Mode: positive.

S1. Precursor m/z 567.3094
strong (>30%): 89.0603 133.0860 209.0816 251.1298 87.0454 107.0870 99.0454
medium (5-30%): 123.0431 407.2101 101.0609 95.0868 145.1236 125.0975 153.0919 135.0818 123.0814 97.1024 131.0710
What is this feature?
By mass alone: 153.0919 C9H13O2+, 133.0860 C6H13O3+, 131.0710 C6H11O3+, 123.0814 C8H11O+, 89.0603 C4H9O2+. No confident formula. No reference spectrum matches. Retention time: 4.5 min.

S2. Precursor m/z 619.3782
strong (>30%): 125.0963 [C8H13O+] 89.0603 [C4H9O2+] 227.1276 [C12H19O4+] 189.1125 [C9H17O4+] 133.0877 97.1026 107.0869 245.1421 [C15H19NO2+•] 93.0711 133.1025 83.0867 81.0708 [C6H9+]
medium (5-30%): 91.0555 431.2686 123.0813 [C8H11O+] 397.2296 151.1129 [C10H15O+] 415.2364
Best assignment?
Ion formula probably C30H55N2O11+. Another ion of the same compound would help confirm this. Retention time: 4.7 min.

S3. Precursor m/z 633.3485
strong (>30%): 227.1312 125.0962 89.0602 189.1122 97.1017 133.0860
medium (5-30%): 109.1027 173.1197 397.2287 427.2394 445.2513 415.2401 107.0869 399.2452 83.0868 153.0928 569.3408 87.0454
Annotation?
Ion formula probably C31H53O13+. Another ion of the same compound would help confirm this. Retention time: 4.7 min.

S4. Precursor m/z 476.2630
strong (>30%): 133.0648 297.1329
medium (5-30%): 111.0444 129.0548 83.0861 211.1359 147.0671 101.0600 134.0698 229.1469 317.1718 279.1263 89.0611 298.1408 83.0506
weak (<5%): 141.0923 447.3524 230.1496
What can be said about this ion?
By mass alone: 129.0548 C6H9O3+, 111.0444 C6H7O2+, 101.0600 C5H9O2+, 83.0861 C6H11+. No confident formula. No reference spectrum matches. Retention time: 4.7 min.

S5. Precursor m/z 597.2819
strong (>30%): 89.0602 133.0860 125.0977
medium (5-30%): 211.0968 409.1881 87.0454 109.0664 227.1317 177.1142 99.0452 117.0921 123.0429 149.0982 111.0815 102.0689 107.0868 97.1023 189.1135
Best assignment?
By mass alone: 133.0860 C6H13O3+, 89.0602 C4H9O2+. No confident formula. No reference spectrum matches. Retention time: 4.6 min.

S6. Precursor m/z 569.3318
strong (>30%): 569.3292 [C28H50NaO10+ (precursor)]
medium (5-30%): 89.0603 [C4H9O2+] 101.0602 [C5H9O2+] 409.2207 [C20H34NaO7+] 125.0963 [C8H13O+] 381.2247 [C19H34NaO6+] 227.1307 107.0872 97.1028 133.0875 183.1028 [C10H15O3+] 211.0974 [C11H15O4+] 189.1147 87.0455 153.0926 181.1234 [C11H17O2+]
weak (<5%): 143.1080 149.0971 [C10H13O+]
Annotation?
Ion formula probably C28H50NaO10+. Retention time: 4.7 min.

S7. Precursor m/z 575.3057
strong (>30%): 227.1275 [C12H19O4+] 125.0963 [C8H13O+] 213.1119 [C11H17O4+] 189.1149 387.2007 [C19H31O8+]
medium (5-30%): 89.0603 [C4H9O2+] 97.1016 [C7H13+] 83.0862 [C6H11+] 175.0967 [C8H15O4+] 401.2163 [C20H33O8+] 111.0809 [C7H11O+] 383.2065 [C20H31O7+] 143.0721 228.1350 153.0912 [C9H13O2+] 107.0859 [C8H11+] 199.0961 [C10H15O4+] 539.2817
What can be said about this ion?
Ion formula probably C28H47O12+. Retention time: 4.6 min.

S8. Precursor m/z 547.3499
strong (>30%): 125.0962 [C8H13O+] 189.1120 [C9H17O4+] 97.1016 [C7H13+] 387.2376 [C20H35O7+] 547.3516 [C28H51O10+ (precursor)]
medium (5-30%): 369.2268 [C20H33O6+] 359.2427 [C19H35O6+] 245.1379 [C12H21O5+] 227.1272 143.1066 [C8H15O2+] 107.0858 [C8H11+] 83.0860 [C6H11+] 217.1467 388.2403 511.3269 [C28H47O8+] 529.3375 [C28H49O9+] 153.0913 [C9H13O2+] 81.0704 [C6H9+]
What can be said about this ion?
C28H51O10+; most likely C28H50O10 as [M+H]+. No structure assigned. Retention time: 4.7 min.

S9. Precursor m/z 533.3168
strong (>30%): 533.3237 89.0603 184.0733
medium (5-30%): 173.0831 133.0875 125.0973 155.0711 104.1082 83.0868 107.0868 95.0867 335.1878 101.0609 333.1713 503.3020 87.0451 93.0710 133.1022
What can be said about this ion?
By mass alone: 155.0711 C8H11O3+, 89.0603 C4H9O2+. No confident formula. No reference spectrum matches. Retention time: 4.6 min.

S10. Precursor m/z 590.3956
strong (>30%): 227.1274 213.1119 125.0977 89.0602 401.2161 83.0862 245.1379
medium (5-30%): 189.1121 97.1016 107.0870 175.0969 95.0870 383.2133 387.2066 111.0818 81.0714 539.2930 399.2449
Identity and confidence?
By mass alone: 97.1016 C7H13+, 89.0602 C4H9O2+, 83.0862 C6H11+. No confident formula. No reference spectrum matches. Retention time: 4.6 min.

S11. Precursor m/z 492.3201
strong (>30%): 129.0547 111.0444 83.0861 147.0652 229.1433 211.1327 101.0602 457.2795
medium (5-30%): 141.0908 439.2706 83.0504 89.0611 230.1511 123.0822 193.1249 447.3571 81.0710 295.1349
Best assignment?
By mass alone: 129.0547 C6H9O3+, 111.0444 C6H7O2+, 101.0602 C5H9O2+, 83.0861 C6H11+. No confident formula. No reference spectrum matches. Retention time: 4.7 min.

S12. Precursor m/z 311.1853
strong (>30%): 209.1172 [C12H17O3+] 237.1119 [C13H17O4+]
medium (5-30%): 255.1223 [C13H19O5+] 210.1205 238.1155 153.0545 [C8H9O3+] 311.1853 [C17H27O5+ (precursor)] 293.1752 [C17H25O4+] 111.0444 [C6H7O2+] 181.0491 [C9H9O4+]
weak (<5%): 191.1066 [C12H15O2+] 182.0443 127.1119 155.1068 95.0862 181.1223 256.1255 294.1778
Annotation?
C17H27O5+; most likely C17H26O5 as [M+H]+. No structure assigned. Retention time: 4.6 min.

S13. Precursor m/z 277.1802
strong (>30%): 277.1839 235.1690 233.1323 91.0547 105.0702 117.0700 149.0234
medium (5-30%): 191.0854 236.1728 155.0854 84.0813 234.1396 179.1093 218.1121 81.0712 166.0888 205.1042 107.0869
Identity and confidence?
By mass alone: 117.0700 C9H9+, 105.0702 C8H9+, 91.0547 C7H7+, 84.0813 C5H10N+. No confident formula. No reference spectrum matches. Retention time: 4.7 min.

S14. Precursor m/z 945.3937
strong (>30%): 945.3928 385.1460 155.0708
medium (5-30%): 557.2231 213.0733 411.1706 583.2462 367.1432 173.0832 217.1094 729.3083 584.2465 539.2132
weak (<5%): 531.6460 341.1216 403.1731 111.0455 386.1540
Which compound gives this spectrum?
By mass alone: 155.0708 C8H11O3+. No confident formula. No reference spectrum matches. Retention time: 4.7 min.

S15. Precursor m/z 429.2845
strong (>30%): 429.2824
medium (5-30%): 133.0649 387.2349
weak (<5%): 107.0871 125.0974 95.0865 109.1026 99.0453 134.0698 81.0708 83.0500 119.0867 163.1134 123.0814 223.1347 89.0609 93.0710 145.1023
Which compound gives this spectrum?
By mass alone: 123.0814 C8H11O+, 83.0500 C5H7O+. No confident formula. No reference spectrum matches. Retention time: 4.6 min.

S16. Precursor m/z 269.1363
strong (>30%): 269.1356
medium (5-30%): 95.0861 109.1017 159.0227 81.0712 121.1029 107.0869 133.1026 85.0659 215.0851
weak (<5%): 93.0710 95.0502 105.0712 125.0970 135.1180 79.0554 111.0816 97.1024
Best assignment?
Ion formula probably C12H22NaO5+. Another ion of the same compound would help confirm this. Retention time: 4.6 min.

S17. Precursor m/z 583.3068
strong (>30%): 583.3072 [C28H48NaO11+ (precursor)]
medium (5-30%): 89.0603 [C4H9O2+] 395.2042 [C19H32NaO7+] 125.0963 [C8H13O+] 227.1279 [C12H19O4+] 211.0940 [C9H16NaO4+] 409.2182 83.0861 [C6H11+] 133.0874 97.1027 183.1020 [C10H15O3+] 423.2053 189.1143
weak (<5%): 123.0434 [C7H7O2+] 197.0810 [C10H13O4+] 107.0872 101.0613 93.0710 [C7H9+]
What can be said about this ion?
Ion formula probably C28H48NaO11+. Retention time: 4.7 min.

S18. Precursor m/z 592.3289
strong (>30%): 227.1276 [C12H19O4+] 213.1120 [C11H17O4+] 189.1120 [C9H17O4+] 125.0963 [C8H13O+]
medium (5-30%): 401.2164 [C20H33O8+] 175.0964 [C8H15O4+] 97.1026 387.2077 83.0861 [C6H11+] 89.0601 [C4H9O2+] 369.1909 [C19H29O7+] 383.2060 [C20H31O7+] 539.2831 228.1310 557.2931 111.0819 415.2334 [C21H35O8+] 245.1422 [C15H19NO2+•]
Best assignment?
Ion formula probably C28H50NO12+. Retention time: 4.6 min.

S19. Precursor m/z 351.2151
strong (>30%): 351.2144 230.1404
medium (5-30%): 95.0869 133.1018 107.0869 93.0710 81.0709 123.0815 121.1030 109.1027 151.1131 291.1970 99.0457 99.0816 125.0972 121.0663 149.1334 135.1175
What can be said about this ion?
By mass alone: 149.1334 C11H17+, 135.1175 C10H15+, 133.1018 C10H13+. No confident formula. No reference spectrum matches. Retention time: 4.6 min.

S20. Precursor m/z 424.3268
strong (>30%): 157.1222 [C9H17O2+] 99.0820
medium (5-30%): 115.0770 226.2163 [C14H28NO+] 117.0912 [C6H13O2+] 99.0456 81.0712 158.1275 97.0661 101.0968 [C6H13O+] 175.1343 121.1023 [C9H13+] 95.0868
weak (<5%): 123.0820 171.1396 407.3073 93.0709 [C7H9+] 163.1145
Best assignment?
Composition C21H46NO7+; not identified further. This scan alone may not settle the call. Retention time: 4.6 min.

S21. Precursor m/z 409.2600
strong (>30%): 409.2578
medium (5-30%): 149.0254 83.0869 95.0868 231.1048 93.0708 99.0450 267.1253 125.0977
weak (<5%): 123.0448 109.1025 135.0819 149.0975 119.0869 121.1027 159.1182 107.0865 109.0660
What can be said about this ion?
By mass alone: 123.0448 C7H7O2+, 99.0450 C5H7O2+, 93.0708 C7H9+. No confident formula. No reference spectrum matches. Retention time: 4.6 min.

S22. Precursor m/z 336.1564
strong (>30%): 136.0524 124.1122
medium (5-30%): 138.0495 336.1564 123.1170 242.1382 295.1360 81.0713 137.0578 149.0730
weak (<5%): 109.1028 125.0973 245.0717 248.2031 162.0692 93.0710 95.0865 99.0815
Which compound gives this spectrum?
By mass alone: 124.1122 C8H14N+, 123.1170 C9H15+. No confident formula. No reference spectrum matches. Retention time: 4.7 min.

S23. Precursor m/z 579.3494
strong (>30%): 579.3520 [C32H51O9+ (precursor)] 89.0602 133.0857
medium (5-30%): 87.0454 123.0436 [C7H7O2+] 463.2739 363.2196 107.0871 125.0975 99.0453 101.0611 83.0502 [C5H7O+] 307.1551 [C17H23O5+] 521.3142 [C29H45O8+] 83.0869 145.1232 [C8H17O2+] 95.0505 209.1185 [C12H17O3+]
Annotation?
Ion formula probably C32H51O9+. This scan alone may not settle the call. Retention time: 4.6 min.

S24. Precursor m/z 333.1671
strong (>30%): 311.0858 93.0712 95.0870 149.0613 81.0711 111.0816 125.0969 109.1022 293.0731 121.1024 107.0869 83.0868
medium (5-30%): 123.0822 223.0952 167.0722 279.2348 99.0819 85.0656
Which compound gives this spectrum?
By mass alone: 125.0969 C8H13O+, 85.0656 C5H9O+. No confident formula. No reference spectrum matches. Retention time: 4.6 min.

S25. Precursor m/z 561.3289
strong (>30%): 227.1275 [C12H19O4+] 125.0963 [C8H13O+] 89.0603 [C4H9O2+] 362.2687 189.1150 213.1125 [C11H17O4+] 133.0860 [C6H13O3+] 83.0861 [C6H11+] 97.1017 [C7H13+] 123.1185 219.1777 295.1361 95.0871 81.0711 175.0988 107.0872 102.0927
medium (5-30%): 123.0821
Identity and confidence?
Ion formula probably C28H49O11+. Retention time: 4.7 min.

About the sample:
Listed for the study as a whole: Homo sapiens, environmental samples
Mass spectrometer: Orbitrap (Q-Exactive)
Study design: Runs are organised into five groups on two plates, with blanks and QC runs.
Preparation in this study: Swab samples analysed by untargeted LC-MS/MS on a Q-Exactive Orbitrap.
Material: swab
